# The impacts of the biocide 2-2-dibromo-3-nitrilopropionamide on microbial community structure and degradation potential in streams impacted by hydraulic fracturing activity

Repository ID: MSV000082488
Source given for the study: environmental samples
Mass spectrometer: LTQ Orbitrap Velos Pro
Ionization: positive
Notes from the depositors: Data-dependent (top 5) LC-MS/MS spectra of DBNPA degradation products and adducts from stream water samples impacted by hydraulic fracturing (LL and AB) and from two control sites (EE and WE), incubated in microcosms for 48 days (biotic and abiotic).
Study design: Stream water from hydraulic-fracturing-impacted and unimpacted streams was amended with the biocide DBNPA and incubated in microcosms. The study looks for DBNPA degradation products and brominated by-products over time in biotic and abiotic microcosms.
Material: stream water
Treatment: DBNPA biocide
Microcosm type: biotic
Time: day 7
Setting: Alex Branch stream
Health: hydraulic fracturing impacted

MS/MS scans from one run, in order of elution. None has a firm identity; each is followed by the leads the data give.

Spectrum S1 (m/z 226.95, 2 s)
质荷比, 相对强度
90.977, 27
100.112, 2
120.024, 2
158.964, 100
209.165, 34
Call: Likely inorganic or metal-containing ion.

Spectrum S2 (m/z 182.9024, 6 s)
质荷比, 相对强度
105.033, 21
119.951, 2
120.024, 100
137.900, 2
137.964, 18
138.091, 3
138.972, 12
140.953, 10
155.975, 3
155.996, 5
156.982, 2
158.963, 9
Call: Likely inorganic or metal-containing ion.

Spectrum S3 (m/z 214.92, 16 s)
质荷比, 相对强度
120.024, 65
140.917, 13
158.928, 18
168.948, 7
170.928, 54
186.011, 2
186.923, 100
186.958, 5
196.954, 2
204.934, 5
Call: Likely inorganic or metal-containing ion.

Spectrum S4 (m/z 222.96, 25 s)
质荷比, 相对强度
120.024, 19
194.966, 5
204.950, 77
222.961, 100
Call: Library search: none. No formula scored well.

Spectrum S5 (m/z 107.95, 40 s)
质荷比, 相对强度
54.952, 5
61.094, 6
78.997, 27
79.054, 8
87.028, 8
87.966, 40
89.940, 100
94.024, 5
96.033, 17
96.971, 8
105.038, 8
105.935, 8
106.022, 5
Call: Likely inorganic or metal-containing ion.

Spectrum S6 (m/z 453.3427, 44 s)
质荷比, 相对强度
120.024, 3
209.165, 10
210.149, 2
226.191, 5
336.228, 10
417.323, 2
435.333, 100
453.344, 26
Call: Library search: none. No formula scored well.

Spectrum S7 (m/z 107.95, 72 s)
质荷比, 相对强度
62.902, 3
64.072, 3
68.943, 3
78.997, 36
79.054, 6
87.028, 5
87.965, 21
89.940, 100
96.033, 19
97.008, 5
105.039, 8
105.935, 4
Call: Likely inorganic or metal-containing ion.

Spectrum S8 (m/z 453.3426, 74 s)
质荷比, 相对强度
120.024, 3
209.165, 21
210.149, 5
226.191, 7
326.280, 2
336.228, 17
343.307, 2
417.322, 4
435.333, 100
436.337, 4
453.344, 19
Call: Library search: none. No formula scored well.

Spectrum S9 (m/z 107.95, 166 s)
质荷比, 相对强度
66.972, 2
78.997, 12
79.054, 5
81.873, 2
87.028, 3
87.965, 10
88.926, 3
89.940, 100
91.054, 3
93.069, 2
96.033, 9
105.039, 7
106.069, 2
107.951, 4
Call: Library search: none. No formula scored well.

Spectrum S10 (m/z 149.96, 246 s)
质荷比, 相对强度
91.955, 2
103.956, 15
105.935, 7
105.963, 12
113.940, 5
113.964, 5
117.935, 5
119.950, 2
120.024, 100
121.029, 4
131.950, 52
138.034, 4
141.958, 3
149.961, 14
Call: Likely inorganic or metal-containing ion.

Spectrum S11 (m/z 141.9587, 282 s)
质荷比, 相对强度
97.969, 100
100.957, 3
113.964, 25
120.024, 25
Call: Likely inorganic or metal-containing ion.

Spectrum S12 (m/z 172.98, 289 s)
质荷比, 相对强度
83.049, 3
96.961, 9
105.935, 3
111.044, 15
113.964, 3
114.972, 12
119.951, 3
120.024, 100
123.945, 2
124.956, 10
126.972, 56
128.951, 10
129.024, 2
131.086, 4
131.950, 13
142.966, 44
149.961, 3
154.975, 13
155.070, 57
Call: Likely inorganic or metal-containing ion.

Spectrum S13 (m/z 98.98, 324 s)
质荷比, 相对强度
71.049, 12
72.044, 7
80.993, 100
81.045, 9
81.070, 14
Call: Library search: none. No formula scored well.

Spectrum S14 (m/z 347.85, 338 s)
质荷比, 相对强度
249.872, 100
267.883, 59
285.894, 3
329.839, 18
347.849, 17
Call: Likely inorganic or metal-containing ion.

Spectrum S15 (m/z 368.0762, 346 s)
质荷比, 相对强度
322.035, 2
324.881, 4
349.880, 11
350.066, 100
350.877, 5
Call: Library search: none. No formula scored well.
